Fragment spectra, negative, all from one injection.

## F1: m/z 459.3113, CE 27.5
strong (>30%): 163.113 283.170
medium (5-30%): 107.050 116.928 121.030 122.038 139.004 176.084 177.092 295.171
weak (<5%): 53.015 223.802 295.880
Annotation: Tentative formulas, best first: C28H43O5- 0.87. Top candidate: [M-H]- of C28H44O5. Assuming C28H43O5-: fragment formulas: 283.170 C19H23O2-, 177.092 C11H13O2-, 163.113 C11H15O-, 121.030 C7H5O2-, 107.050 C7H7O-. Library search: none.

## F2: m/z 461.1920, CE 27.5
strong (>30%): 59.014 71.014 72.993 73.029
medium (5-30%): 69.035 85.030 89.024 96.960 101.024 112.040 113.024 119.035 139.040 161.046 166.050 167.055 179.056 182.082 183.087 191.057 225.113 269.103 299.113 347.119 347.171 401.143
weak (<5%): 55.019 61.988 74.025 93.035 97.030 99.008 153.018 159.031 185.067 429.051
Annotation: Low-mass fragments fit 161.046 C6H9O5-, 139.040 C7H7O3-, 119.035 C4H7O4-, 113.024 C5H5O3-, 112.040 C5H6NO2-, 101.024 C4H5O3-, 89.024 C3H5O3-, 85.030 C4H5O2-, 73.029 C3H5O2-, 72.993 C2HO3-, 71.014 C3H3O2-, 69.035 C4H5O-, 59.014 C2H3O2-. Often a marker: 113.024 (hexuronic acid or hexose fragment), 89.024 (lactate); isomers are possible. Formula: undetermined. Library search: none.

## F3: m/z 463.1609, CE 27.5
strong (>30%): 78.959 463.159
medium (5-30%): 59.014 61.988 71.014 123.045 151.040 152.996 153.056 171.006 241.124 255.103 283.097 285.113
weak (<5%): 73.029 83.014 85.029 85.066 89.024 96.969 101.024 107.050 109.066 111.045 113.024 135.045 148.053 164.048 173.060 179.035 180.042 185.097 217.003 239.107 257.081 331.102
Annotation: Best ion formula, uncertain: C23H27O10-. (p = 0.60).
Fragment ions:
  463.159: C23H27O10- precursor
  285.113: C17H17O4- loss of C6H10O6
  283.097: C17H15O4- loss of C6H12O6
  257.081: C15H13O4-
  255.103: C16H15O3-
  241.124: C16H17O2-
  239.107: C16H15O2-
  185.097: C13H13O-
  173.060: C11H9O2-
  153.056: C8H9O3-
  151.040: C8H7O3-
  135.045: C8H7O2-
  123.045: C7H7O2-
  109.066: C7H9O-
  101.024: C4H5O3-
  89.024: C3H5O3-
  73.029: C3H5O2-
  71.014: C3H3O2-
  59.014: C2H3O2-

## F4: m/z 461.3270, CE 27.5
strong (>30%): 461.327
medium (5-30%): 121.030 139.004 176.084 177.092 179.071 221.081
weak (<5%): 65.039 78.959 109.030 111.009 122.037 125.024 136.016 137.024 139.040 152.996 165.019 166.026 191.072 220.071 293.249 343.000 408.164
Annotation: Best ion formula, uncertain: C28H45O5-. (p = 0.88).
Fragment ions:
  461.327: C28H45O5- precursor
  293.249: C19H33O2- loss of C9H12O3
  221.081: C12H13O4-
  191.072: C11H11O3-
  179.071: C10H11O3-
  177.092: C11H13O2-
  176.084: C11H12O2-•
  165.019: C8H5O4-
  139.040: C7H7O3-
  137.024: C7H5O3-
  136.016: C7H4O3-•
  125.024: C6H5O3-
  122.037: C7H6O2-•
  121.030: C7H5O2-
  111.009: C5H3O3-
  109.030: C6H5O2-
  65.039: C5H5-

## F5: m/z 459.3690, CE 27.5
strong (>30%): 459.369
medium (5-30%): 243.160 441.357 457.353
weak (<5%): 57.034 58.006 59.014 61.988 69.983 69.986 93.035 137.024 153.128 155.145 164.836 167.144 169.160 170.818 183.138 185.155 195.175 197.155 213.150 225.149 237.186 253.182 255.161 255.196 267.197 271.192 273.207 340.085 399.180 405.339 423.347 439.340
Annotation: Ion formula C26H51O6-; adduct and structure open. (p = 0.90).
Fragment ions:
  459.369: C26H51O6- precursor
  423.347: C26H47O4- loss of 2 H2O
  405.339: C26H45O3- loss of 3 H2O
  273.207: C15H29O4- loss of C11H22O2
  271.192: C15H27O4- loss of C11H24O2
  255.196: C15H27O3-
  243.160: C13H23O4-
  237.186: C15H25O2-
  225.149: C13H21O3-
  213.150: C12H21O3-
  197.155: C12H21O2-
  195.175: C13H23O-
  185.155: C11H21O2-
  169.160: C11H21O-
  167.144: C11H19O-
  155.145: C10H19O-
  153.128: C10H17O-
  137.024: C7H5O3-
  93.035: C6H5O-
  59.014: C2H3O2-
  57.034: C3H5O-

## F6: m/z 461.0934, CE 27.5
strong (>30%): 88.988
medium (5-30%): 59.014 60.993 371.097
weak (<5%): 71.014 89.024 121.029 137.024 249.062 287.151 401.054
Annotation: Best ion formula, uncertain: C18H21O14-. (p = 0.62).
Fragment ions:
  121.029: C7H5O2-
  88.988: C2HO4-
  60.993: CHO3-
  59.014: C2H3O2-

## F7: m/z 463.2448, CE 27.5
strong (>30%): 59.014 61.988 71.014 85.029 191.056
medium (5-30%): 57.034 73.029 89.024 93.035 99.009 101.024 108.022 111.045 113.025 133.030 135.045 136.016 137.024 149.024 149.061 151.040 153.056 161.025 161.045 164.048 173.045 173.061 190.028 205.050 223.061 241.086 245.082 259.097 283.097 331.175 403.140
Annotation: Low-mass fragments fit 153.056 C8H9O3-, 113.025 C5H5O3-, 111.045 C6H7O2-, 101.024 C4H5O3-, 99.009 C4H3O3-, 93.035 C6H5O-, 89.024 C3H5O3-, 85.029 C4H5O2-, 73.029 C3H5O2-, 71.014 C3H3O2-, 59.014 C2H3O2-, 57.034 C3H5O-. Often a marker: 113.025 (hexuronic acid or hexose fragment), 93.035 (phenolate), 89.024 (lactate); isomers are possible. Tentative formulas, best first: C24H35N2O7- 0.46. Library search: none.

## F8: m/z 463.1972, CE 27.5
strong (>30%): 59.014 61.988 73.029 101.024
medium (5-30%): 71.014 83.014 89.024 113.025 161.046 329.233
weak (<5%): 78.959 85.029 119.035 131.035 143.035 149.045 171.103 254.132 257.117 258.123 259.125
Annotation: Best ion formula, uncertain: C24H31O9-. (p = 0.85).
Fragment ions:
  161.046: C6H9O5-
  113.025: C5H5O3-
  101.024: C4H5O3-
  89.024: C3H5O3-
  83.014: C4H3O2-
  73.029: C3H5O2-
  71.014: C3H3O2-
  59.014: C2H3O2-

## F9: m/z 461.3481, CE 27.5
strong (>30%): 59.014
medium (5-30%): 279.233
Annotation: A weak lead: MG 20:0;O, C23H46O5, [M+CH3COO]-. (p = 0.60).
Fragment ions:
  59.014: C2H3O2-

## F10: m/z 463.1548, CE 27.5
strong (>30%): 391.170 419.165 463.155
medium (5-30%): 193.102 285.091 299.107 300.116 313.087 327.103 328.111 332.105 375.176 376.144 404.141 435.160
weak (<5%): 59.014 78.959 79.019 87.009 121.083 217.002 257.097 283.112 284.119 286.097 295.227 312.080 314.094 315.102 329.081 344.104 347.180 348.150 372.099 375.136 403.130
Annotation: Losses from the precursor: CO to 435.160, CO2 to 419.165. Tentative formulas, best first: C30H23O5- 0.56; C22H27N2O7S- 0.44. Top candidate: [M-H]- of C30H24O5. Assuming C30H23O5-: assigned ions: 435.160 C29H23O4-, 419.165 C29H23O3-, 391.170 C28H23O2-, 375.176 C28H23O-, 347.180 C27H23-, 327.103 C22H15O3-, 315.102 C21H15O3-, 313.087 C21H13O3-, 299.107 C21H15O2-, 285.091 C20H13O2-, 257.097 C19H13O-, 193.102 C15H13-, 87.009 C3H3O3-, 79.019 C5H3O-, 59.014 C2H3O2-. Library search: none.

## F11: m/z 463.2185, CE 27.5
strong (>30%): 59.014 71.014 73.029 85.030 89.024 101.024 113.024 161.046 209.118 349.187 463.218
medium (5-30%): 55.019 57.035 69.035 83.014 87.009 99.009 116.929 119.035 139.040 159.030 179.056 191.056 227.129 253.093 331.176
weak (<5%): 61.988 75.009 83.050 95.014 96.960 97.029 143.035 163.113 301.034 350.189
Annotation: Best ion formula, uncertain: C21H35O11-. This spectrum alone may not be enough to confirm it. (p = 0.67).
Fragment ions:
  463.218: C21H35O11- precursor
  349.187: C16H29O8- loss of C5H6O3
  331.176: C16H27O7- loss of C5H8O4
  253.093: C9H17O8-
  227.129: C12H19O4-
  209.118: C12H17O3-
  191.056: C7H11O6-
  179.056: C6H11O6-
  163.113: C11H15O-
  161.046: C6H9O5-
  159.030: C6H7O5-
  143.035: C6H7O4-
  139.040: C7H7O3-
  119.035: C4H7O4-
  113.024: C5H5O3-
  101.024: C4H5O3-
  99.009: C4H3O3-
  95.014: C5H3O2-
  89.024: C3H5O3-
  87.009: C3H3O3-
  85.030: C4H5O2-
  83.050: C5H7O-
  83.014: C4H3O2-
  75.009: C2H3O3-
  73.029: C3H5O2-
  71.014: C3H3O2-
  69.035: C4H5O-
  59.014: C2H3O2-
  57.035: C3H5O-
  55.019: C3H3O-

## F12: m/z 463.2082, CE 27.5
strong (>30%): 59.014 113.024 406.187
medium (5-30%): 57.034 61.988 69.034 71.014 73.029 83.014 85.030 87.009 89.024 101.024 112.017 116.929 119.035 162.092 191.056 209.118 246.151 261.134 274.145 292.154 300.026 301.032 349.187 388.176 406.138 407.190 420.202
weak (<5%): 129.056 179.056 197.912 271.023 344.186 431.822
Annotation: Likely formula C23H32N2O8 ([M-H]-, ion C23H31N2O8-). (p = 0.83).
Candidates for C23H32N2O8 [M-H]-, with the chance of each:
  trichostatin D, CC(C=CC(=O)NOC1OC(CO)C(O)C(O)C1O)=CC(C)C(=O)c1ccc(N(C)C)cc1, p=0.38
  something else, p=0.62
Fragment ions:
  420.202: C22H30NO7- loss of HNCO
  406.187: C21H28NO7- loss of C2H3NO
  388.176: C21H26NO6- loss of C2H5NO2
  274.145: C16H20NO3- loss of C7H11NO5
  261.134: C12H21O6-
  246.151: C15H20NO2-
  209.118: C12H17O3-
  191.056: C7H11O6-
  179.056: C6H11O6-
  162.092: C10H12NO-
  129.056: C6H9O3-
  119.035: C4H7O4-
  113.024: C5H5O3-
  101.024: C4H5O3-
  89.024: C3H5O3-
  87.009: C3H3O3-
  85.030: C4H5O2-
  83.014: C4H3O2-
  73.029: C3H5O2-
  71.014: C3H3O2-
  69.034: C4H5O-
  59.014: C2H3O2-
  57.034: C3H5O-

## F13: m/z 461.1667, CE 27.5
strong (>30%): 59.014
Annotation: Likely formula C20H30O12 ([M-H]-, ion C20H29O12-). (p = 0.87).
Candidates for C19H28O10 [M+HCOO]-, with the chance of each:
  Glucopyranoside, 2-phenylethyl 2-O-beta-D-xylopyranosyl-, OCC1OC(OCCc2ccccc2)C(OC2OCC(O)C(O)C2O)C(O)C1O, p=0.10
  something else, p=0.90
Fragment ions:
  59.014: C2H3O2-

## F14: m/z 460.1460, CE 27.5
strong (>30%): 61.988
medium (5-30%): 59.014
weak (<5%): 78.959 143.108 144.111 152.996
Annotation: Low-mass fragments fit 59.014 C2H3O2-. Formula: undetermined. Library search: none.

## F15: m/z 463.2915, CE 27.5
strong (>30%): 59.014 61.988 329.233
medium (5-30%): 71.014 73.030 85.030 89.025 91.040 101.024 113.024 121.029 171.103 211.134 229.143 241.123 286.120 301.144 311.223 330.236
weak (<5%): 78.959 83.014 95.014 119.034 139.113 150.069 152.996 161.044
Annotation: Best ion formula, uncertain: C23H43O9-. (p = 0.53).
Fragment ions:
  329.233: C18H33O5- loss of C5H10O4
  311.223: C18H31O4- loss of C5H12O5
  241.123: C16H17O2-
  211.134: C12H19O3-
  171.103: C9H15O3-
  139.113: C9H15O-
  121.029: C7H5O2-
  113.024: C5H5O3-
  101.024: C4H5O3-
  91.040: C3H7O3-
  89.025: C3H5O3-
  85.030: C4H5O2-
  73.030: C3H5O2-
  71.014: C3H3O2-
  59.014: C2H3O2-

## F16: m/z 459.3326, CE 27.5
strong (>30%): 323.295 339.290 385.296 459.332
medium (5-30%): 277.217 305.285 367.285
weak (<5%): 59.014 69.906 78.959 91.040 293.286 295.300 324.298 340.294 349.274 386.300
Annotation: Best ion formula, uncertain: C25H47O7-. (p = 0.89).
Fragment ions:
  459.332: C25H47O7- precursor
  385.296: C22H41O5- loss of C3H6O2
  367.285: C22H39O4- loss of C3H8O3
  339.290: C21H39O3- loss of C4H8O4
  323.295: C21H39O2- loss of C4H8O5
  305.285: C21H37O- loss of C4H10O6
  59.014: C2H3O2-

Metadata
Source given for the study: Stemona japonica
Acquired on: Q Exactive
Title: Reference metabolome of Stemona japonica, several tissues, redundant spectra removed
